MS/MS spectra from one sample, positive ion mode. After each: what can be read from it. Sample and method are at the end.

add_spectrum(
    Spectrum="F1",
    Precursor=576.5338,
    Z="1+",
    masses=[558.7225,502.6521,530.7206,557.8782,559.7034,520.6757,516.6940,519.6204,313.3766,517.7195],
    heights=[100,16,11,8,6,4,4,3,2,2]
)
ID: Composition C37H70NO3+; not identified further. This scan alone may not settle the call. tR 61.1 min.

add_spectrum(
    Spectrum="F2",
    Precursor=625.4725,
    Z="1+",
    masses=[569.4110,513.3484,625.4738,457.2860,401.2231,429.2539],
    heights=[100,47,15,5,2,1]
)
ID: Mass differences fit C4H8 to 569.4110. Candidate ion formulas, none certain: C40H66O3P+ (score 0.12, explains 100%). tR 61.1 min.

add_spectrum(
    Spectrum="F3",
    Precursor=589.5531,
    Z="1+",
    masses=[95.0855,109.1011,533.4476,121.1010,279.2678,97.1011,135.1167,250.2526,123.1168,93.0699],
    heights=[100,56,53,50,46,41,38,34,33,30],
    label=["C7H11+","C8H13+","","C9H13+","C19H35O+","C7H13+","C10H15+","","C9H15+","C7H9+"]
)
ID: Likely formula C39H72O3 ([M+H]+, ion C39H73O3+). Estimated probability 0.87. tR 61.1 min.

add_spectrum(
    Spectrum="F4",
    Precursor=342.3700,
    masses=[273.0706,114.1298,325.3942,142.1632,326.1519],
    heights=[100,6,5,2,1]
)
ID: Composition C22H48NO+; not identified further. This scan alone may not settle the call. Much of the strong signal is not assigned to this ion. tR 61.2 min.

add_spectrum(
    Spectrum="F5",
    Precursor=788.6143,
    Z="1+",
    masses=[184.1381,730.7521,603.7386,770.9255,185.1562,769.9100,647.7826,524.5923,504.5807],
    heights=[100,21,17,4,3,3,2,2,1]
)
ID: Best ion formula, uncertain: C44H87NO8P+. Likely class: Glycerophospholipids. Estimated probability 0.74. tR 61.2 min.

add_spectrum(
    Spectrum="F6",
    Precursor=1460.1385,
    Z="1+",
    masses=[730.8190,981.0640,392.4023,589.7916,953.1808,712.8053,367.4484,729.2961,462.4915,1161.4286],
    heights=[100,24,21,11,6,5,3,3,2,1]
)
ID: Best ion formula, uncertain: C82H161N2O14P2+. This ion alone may not settle the call. Much of the strong signal is not assigned to this ion. tR 61.2 min.

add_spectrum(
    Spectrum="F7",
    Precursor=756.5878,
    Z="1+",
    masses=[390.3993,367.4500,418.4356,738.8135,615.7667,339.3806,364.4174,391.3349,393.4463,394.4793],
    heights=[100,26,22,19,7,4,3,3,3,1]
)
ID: Composition C43H83NO7P+; not identified further. This scan alone may not settle the call. Much of the strong signal is not assigned to this ion. tR 61.3 min.

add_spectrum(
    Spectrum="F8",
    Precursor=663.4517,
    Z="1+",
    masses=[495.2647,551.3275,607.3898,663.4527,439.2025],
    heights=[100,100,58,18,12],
    label=["C30H40O4P+ (loss of C12H24)","C34H48O4P+ (loss of C8H16)","C38H56O4P+ (loss of C4H8)","C42H64O4P+ precursor","C26H32O4P+"]
)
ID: Likely Tris(2,4-di-tert-butylphenyl)phosphate, CC(C)(C)c1ccc(OP(=O)(Oc2ccc(C(C)(C)C)cc2C(C)(C)C)Oc2ccc(C(C)(C)C)cc2C(C)(C)C)c(C(C)(C)C)c1 (C42H63O4P, [M+H]+). Likely class: Organic phosphoric acids and derivatives. Estimated probability 0.80. tR 61.3 min.
Structure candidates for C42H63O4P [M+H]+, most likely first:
Tris(2,4-di-tert-butylphenyl)phosphate, CC(C)(C)c1ccc(OP(=O)(Oc2ccc(C(C)(C)C)cc2C(C)(C)C)Oc2ccc(C(C)(C)C)cc2C(C)(C)C)c(C(C)(C)C)c1 (0.80)
tris(3,5-ditert-butylphenyl) phosphate, CC(C)(C)c1cc(OP(=O)(Oc2cc(C(C)(C)C)cc(C(C)(C)C)c2)Oc2cc(C(C)(C)C)cc(C(C)(C)C)c2)cc(C(C)(C)C)c1 (0.04)
something else (0.16)

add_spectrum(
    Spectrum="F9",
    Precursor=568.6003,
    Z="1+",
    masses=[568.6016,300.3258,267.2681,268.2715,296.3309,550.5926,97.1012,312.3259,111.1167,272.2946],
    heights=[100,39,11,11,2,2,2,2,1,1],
    label=["C37H78NO2+ precursor","C19H42NO+","C18H35O+","","C20H42N+","C37H76NO+ (loss of H2O)","C7H13+","C20H42NO+","",""]
)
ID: Likely formula C37H77NO2 ([M+H]+, ion C37H78NO2+). This scan alone may not settle the call. Estimated probability 0.72. tR 61.4 min.

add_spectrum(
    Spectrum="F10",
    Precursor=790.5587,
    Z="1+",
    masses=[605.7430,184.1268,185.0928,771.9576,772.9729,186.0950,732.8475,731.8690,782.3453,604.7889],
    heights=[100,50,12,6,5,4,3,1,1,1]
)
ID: Best ion formula, uncertain: C42H81NO10P+. Much of the strong signal is not assigned to this ion. tR 61.4 min.

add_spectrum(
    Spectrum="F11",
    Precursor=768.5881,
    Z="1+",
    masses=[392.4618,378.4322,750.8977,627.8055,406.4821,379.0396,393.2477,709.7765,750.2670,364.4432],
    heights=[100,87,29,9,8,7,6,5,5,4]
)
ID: Best ion formula, uncertain: C44H83NO7P+. Much of the strong signal is not assigned to this ion. tR 61.5 min.

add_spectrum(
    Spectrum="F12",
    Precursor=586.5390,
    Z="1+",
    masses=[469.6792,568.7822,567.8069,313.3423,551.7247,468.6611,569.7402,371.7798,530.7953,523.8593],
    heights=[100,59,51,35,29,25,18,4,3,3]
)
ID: Best ion formula, uncertain: C35H72NO5+. This scan alone may not settle the call. Much of the strong signal is not assigned to this ion. tR 61.6 min.

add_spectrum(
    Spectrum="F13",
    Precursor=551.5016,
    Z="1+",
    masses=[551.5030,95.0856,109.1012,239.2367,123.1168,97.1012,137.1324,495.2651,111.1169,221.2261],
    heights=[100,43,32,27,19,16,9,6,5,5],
    label=["C35H67O4+ precursor","C7H11+","C8H13+","C16H31O+","C9H15+","C7H13+","C10H17+","","C8H15+","C16H29+"]
)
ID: Composition C35H67O4+; not identified further. Likely class: Glycerolipids. Estimated probability 1.00. tR 61.6 min.

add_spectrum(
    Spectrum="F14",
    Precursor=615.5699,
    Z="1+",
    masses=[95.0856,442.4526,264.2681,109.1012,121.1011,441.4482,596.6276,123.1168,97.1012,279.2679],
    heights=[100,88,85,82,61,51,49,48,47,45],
    label=["C7H11+","C32H58+•","","C8H13+","C9H13+","C32H57+ (loss of C9H18O3)","","C9H15+","C7H13+","C19H35O+"]
)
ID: Best ion formula, uncertain: C41H75O3+. Estimated probability 0.51. tR 61.6 min.
Structure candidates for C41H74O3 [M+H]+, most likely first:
CCCCCC=CCC=CCCCCCCCCC1(CCCCCCCCC=CCC=CCCCCC)OCC(CCO)O1 (0.38)
something else (0.62)

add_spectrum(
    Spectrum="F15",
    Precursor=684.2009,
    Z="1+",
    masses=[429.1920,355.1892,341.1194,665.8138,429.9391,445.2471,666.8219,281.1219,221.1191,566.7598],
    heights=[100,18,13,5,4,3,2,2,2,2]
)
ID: Likely siloxane background ion. This scan alone may not settle the call. Estimated probability 0.93. tR 61.6 min.

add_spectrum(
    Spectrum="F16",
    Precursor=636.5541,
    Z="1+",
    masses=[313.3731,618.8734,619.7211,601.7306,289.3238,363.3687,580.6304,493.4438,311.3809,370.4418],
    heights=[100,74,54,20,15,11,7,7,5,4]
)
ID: Best ion formula, uncertain: C39H74NO5+. This scan alone may not settle the call. tR 61.6 min.

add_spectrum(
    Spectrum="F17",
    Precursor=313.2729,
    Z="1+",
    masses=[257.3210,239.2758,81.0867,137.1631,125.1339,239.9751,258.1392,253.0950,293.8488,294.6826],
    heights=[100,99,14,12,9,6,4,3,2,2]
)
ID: Composition C19H37O3+; not identified further. This scan alone may not settle the call. Much of the strong signal is not assigned to this ion. tR 61.6 min.

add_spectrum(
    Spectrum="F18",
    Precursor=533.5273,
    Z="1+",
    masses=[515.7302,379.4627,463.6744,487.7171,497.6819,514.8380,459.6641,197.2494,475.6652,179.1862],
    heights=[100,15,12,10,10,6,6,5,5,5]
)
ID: Composition C36H69O2+; not identified further. This scan alone may not settle the call. Much of the strong signal is not assigned to this ion. tR 61.7 min.

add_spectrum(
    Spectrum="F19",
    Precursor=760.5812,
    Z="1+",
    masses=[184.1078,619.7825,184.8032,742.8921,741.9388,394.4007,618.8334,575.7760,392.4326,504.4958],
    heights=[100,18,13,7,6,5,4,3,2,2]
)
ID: Best ion formula, uncertain: C42H83NO8P+. This scan alone may not settle the call. tR 61.8 min.

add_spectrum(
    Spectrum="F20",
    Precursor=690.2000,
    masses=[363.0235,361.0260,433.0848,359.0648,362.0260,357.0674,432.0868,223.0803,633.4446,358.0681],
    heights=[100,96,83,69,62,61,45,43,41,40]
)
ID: Candidate ion formulas, none certain: C32H36NO16+ (score 0.19, explains 91%). tR 61.8 min.

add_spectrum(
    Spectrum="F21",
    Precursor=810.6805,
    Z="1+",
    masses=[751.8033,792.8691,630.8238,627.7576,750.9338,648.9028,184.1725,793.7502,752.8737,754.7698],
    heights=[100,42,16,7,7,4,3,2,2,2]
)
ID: Best ion formula, uncertain: C48H92NO8+. This ion alone may not settle the call. Much of the strong signal is not assigned to this ion. tR 61.8 min.

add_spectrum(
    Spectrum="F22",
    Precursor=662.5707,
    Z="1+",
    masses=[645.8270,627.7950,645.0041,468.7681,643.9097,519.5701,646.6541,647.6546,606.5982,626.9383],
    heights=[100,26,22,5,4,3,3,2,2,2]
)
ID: Composition C41H76NO5+; not identified further. This scan alone may not settle the call. Much of the strong signal is not assigned to this ion. tR 61.8 min.

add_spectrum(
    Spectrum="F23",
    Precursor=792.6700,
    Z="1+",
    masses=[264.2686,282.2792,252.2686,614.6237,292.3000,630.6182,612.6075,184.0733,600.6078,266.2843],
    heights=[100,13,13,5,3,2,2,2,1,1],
    label=["C18H34N+","C18H36NO+","C17H34N+","C42H80NO+ (loss of C6H10O6)","","","","","",""]
)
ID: Probably HexCer 42:2;O2, C48H91NO8, as [M+H-H2O]+. Estimated probability 0.82. tR 61.8 min.

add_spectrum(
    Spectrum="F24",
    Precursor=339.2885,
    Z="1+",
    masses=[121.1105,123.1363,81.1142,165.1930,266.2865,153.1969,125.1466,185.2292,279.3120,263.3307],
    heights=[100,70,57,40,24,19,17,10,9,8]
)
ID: Composition C21H39O3+; not identified further. This scan alone may not settle the call. Much of the strong signal is not assigned to this ion. tR 61.9 min.

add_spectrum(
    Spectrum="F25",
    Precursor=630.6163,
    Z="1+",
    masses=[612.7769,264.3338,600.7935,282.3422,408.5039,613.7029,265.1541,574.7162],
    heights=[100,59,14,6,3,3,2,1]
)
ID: Composition C42H80NO2+; not identified further. This scan alone may not settle the call. Much of the strong signal is not assigned to this ion. tR 61.9 min.

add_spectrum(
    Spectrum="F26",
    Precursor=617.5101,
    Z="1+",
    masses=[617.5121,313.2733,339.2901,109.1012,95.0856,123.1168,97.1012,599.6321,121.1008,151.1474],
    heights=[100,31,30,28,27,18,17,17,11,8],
    label=["C37H70NaO5+ precursor","C19H37O3+","C21H39O3+","C8H13+","C7H11+","C9H15+","C7H13+","","C9H13+","C11H19+"]
)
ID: Best ion formula, uncertain: C37H70NaO5+. tR 61.9 min.

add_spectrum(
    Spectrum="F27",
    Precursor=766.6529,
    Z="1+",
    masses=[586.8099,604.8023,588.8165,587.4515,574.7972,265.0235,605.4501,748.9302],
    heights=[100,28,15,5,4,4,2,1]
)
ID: Composition C46H88NO7+; not identified further. This scan alone may not settle the call. Much of the strong signal is not assigned to this ion. tR 61.9 min.

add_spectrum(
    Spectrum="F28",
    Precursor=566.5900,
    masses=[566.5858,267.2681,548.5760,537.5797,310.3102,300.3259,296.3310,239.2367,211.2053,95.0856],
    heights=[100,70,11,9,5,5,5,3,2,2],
    label=["C37H76NO2+ precursor","C18H35O+","C37H74NO+ (loss of H2O)","","C20H40NO+","C19H42NO+","C20H42N+","","",""]
)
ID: Likely formula C37H75NO2 ([M+H]+, ion C37H76NO2+). This scan alone may not settle the call. Estimated probability 0.78. tR 61.9 min.

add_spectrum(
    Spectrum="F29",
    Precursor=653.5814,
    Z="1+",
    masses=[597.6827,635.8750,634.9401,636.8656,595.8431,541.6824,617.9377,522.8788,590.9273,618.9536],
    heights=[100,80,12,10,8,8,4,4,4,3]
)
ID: Likely inorganic or metal-containing ion. This scan alone may not settle the call. Estimated probability 0.78. tR 62.0 min.

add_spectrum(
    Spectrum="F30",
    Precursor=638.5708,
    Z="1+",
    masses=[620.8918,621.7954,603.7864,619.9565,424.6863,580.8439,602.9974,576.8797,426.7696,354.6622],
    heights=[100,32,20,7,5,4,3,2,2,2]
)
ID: Composition C39H76NO5+; not identified further. This scan alone may not settle the call. tR 62.0 min.

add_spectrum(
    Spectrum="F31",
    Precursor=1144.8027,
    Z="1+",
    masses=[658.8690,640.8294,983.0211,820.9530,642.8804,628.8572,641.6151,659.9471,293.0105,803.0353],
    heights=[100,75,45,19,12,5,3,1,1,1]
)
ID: Best ion formula, uncertain: C62H114NO17+. This scan alone may not settle the call. Much of the strong signal is not assigned to this ion. tR 62.0 min.

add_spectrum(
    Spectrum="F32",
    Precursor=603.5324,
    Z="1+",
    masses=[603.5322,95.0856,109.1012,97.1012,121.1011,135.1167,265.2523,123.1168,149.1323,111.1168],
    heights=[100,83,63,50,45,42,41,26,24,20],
    label=["C39H71O4+ precursor","C7H11+","C8H13+","C7H13+","C9H13+","C10H15+","C18H33O+","C9H15+","C11H17+","C8H15+"]
)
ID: Likely formula C39H72O5 ([M+H-H2O]+, ion C39H71O4+). Likely class: Glycerolipids. Estimated probability 0.88. tR 62.0 min.

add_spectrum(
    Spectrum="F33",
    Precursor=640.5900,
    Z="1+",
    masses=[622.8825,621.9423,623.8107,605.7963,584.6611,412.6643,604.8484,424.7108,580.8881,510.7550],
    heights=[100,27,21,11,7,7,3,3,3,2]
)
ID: Best ion formula, uncertain: C39H78NO5+. This scan alone may not settle the call. Much of the strong signal is not assigned to this ion. tR 62.1 min.

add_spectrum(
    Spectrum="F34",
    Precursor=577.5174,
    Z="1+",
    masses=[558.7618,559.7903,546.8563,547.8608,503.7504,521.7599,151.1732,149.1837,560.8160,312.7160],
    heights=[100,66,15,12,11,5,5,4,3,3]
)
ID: Composition C37H69O4+; not identified further. This scan alone may not settle the call. tR 62.1 min.

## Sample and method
Organism: Homo sapiens
Instrument: LTQ Orbitrap Velos
Material: primary human airway epithelial cells
Treatment: icMERS-CoV infection
Method: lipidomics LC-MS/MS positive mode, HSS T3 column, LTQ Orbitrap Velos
Time: 36 h
Title: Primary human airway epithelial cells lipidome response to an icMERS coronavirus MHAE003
